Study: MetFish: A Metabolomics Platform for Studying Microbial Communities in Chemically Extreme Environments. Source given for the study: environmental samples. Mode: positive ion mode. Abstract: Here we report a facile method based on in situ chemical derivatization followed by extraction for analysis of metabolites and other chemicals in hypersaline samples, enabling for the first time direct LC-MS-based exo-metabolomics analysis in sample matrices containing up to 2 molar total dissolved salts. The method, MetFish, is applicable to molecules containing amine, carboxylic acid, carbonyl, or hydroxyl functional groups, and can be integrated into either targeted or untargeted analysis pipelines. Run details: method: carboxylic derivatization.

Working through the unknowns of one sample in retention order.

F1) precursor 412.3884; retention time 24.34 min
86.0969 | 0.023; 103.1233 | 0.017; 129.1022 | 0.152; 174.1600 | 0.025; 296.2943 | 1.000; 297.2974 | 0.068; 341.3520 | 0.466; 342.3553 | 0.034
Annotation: Tentative composition C24H50N3O2+. Estimated probability 0.88.

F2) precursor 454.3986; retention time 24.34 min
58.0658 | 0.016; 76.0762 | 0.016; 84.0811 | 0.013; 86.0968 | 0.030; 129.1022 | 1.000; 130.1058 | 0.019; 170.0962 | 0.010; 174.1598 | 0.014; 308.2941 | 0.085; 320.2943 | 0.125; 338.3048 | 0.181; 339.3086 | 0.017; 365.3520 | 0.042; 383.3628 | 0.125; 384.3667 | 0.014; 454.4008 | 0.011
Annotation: Ranked ion formulas (unconfirmed): C26H52N3O3+ (score 0.77, explains 82%). If right, neutral C26H51N3O3, [M+H]+.

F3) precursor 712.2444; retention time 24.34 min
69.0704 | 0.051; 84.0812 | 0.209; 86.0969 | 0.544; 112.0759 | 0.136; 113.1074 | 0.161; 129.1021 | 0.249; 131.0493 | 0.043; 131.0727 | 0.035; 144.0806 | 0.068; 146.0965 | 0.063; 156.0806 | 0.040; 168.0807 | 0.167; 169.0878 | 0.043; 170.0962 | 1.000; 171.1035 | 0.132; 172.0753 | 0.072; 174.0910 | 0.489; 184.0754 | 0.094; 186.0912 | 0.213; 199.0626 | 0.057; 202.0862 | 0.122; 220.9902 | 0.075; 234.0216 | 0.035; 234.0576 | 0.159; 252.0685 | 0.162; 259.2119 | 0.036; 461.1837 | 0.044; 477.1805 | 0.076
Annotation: By mass alone: 170.0962 C12H12N+, 113.1074 C6H13N2+, 112.0759 C6H10NO+, 86.0969 C5H12N+, 84.0812 C5H10N+.
